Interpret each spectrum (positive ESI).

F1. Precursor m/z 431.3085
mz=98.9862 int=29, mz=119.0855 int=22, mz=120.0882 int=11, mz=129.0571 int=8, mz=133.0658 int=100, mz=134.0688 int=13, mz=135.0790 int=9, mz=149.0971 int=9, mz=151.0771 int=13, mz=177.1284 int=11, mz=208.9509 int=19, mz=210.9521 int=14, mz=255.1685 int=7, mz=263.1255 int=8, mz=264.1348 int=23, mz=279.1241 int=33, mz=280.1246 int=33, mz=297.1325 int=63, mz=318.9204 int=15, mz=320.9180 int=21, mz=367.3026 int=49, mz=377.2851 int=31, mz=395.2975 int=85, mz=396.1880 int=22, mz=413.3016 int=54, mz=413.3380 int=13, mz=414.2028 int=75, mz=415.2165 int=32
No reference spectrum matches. Formula: undetermined. By mass alone: 149.0971 C10H13O+, 119.0855 C9H11+. Eluted at 0.7 min.

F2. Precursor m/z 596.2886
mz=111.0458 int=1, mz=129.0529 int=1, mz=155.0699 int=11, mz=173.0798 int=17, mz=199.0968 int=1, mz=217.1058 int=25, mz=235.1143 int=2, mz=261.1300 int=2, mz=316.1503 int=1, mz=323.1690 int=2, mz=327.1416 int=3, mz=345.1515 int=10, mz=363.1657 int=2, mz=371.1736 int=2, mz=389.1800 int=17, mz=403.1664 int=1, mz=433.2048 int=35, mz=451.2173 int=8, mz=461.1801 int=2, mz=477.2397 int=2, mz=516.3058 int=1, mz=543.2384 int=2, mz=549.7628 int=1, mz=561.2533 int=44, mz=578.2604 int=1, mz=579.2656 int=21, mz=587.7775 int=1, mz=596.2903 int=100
Tentative composition C26H46NO14+. Eluted at 0.3 min.
Possible structures for C26H42O14 [M+NH4]+ (probability): 0.22 O=C(O)CCCCC(=O)OCCOCCOC(=O)CCCCC(=O)OCCOCCOC(=O)CCCCC(=O)O (in silico); 0.78 not listed
Annotated peaks: m/z 596.2903 C26H46NO14+ (precursor); m/z 579.2656 C26H43O14+; m/z 561.2533 C26H41O13+; m/z 451.2173 C20H35O11+; m/z 433.2048 C20H33O10+; m/z 389.1800 C18H29O9+; m/z 155.0699 C8H11O3+

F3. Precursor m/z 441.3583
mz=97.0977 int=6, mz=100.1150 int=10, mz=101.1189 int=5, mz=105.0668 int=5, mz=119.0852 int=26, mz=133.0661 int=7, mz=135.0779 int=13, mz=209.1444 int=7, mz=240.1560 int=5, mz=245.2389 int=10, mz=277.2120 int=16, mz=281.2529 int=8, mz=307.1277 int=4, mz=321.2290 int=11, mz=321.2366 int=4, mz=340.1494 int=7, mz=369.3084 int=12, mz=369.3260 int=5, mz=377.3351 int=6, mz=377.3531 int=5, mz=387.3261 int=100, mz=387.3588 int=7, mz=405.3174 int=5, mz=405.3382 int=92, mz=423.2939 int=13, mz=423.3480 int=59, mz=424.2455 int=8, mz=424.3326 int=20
Tentative composition C26H49O5+. Eluted at 0.8 min.
Possible structures for C26H48O5 [M+H]+ (probability): 0.15 CCCCCCCCCCCCCCCC(O)CC(O)CC(O)CC1CC=CC(=O)O1; 0.09 Passifloricin A, CCCCCCCCCCCCCCC(O)CCC(O)CC(O)CC1CC=CC(=O)O1; 0.76 not listed
Annotated peaks: m/z 423.3480 C26H47O4+; m/z 405.3382 C26H45O3+; m/z 387.3261 C26H43O2+; m/z 119.0852 C9H11+

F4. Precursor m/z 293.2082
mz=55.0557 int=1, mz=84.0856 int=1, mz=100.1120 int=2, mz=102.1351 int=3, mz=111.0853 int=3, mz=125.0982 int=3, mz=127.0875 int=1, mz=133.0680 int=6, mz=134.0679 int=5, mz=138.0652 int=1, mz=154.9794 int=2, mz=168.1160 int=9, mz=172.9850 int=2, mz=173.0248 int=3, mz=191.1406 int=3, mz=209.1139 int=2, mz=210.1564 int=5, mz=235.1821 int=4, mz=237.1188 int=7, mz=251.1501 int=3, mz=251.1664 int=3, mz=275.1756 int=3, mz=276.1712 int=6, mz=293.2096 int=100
Composition C16H30NaO3+; not identified further. Another ion of the same compound would help confirm this. Eluted at 0.8 min.

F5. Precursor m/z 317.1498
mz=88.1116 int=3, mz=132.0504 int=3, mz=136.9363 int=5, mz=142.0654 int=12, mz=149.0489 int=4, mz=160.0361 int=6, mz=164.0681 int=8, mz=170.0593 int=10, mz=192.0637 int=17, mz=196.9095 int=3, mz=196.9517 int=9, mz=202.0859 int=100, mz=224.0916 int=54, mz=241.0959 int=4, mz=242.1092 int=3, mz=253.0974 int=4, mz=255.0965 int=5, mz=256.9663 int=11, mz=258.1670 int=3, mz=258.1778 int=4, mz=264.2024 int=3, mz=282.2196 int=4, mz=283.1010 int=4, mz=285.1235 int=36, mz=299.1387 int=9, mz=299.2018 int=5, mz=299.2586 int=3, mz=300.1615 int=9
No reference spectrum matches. Formula candidates: C17H21N2O4+ (score 0.77, explains 51%). Top candidate: [M+H]+ of C17H20N2O4. Under C17H21N2O4+: fragment formulas: 299.1387 C17H19N2O3+, 285.1235 C16H17N2O3+, 253.0974 C15H13N2O2+, 224.0916 C11H14NO4+, 202.0859 C12H12NO2+, 170.0593 C11H8NO+, 142.0654 C10H8N+. Neutral losses: CH4O to 285.1235. Eluted at 0.5 min.

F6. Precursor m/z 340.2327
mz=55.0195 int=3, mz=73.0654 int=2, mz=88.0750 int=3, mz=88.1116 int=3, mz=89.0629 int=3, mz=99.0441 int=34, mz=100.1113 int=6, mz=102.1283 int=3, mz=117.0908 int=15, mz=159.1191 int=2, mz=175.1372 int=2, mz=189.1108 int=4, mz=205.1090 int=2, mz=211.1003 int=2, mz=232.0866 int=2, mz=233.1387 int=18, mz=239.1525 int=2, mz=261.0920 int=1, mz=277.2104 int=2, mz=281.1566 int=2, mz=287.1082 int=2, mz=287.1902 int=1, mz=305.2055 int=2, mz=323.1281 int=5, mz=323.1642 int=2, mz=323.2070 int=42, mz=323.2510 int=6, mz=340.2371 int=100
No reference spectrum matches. Formula candidates: C15H34NO7+ (score 0.81, explains 52%). Under C15H34NO7+: fragments: 323.2070 C15H31O7+, 117.0908 C6H13O2+, 99.0441 C5H7O2+, 73.0654 C4H9O+. Neutral losses: NH3 to 323.2070. Eluted at 0.5 min.

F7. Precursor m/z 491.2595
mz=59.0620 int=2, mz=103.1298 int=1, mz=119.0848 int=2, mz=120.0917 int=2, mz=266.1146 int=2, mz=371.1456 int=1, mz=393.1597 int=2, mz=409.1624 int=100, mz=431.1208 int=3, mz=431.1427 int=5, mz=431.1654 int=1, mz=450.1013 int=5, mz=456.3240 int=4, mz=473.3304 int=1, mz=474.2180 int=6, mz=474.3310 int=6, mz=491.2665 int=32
Composition C22H39N2O10+; not identified further. Another ion of the same compound would help confirm this. Much of the strong signal is not assigned to this ion. Eluted at 0.5 min.

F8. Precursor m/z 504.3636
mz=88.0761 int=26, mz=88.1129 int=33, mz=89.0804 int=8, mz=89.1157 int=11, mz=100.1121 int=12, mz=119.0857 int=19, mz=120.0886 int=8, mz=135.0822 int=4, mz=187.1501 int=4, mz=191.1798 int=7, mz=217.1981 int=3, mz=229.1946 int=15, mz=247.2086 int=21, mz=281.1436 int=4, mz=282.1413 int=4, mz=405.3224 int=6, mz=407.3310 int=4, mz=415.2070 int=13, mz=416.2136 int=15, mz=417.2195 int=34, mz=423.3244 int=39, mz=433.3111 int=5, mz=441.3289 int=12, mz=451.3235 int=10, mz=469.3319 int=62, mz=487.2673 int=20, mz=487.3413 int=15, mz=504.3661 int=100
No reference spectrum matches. Formula: undetermined. By mass alone: 119.0857 C9H11+, 100.1121 C6H14N+, 88.1129 C5H14N+, 88.0761 C4H10NO+. Eluted at 0.8 min.

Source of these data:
Species: Homo sapiens
This injection: material: plasma; clinical group: scleroderma with PAH; method: reversed-phase LC-MS, positive mode, QTOF; treatment: peak exercise
Study: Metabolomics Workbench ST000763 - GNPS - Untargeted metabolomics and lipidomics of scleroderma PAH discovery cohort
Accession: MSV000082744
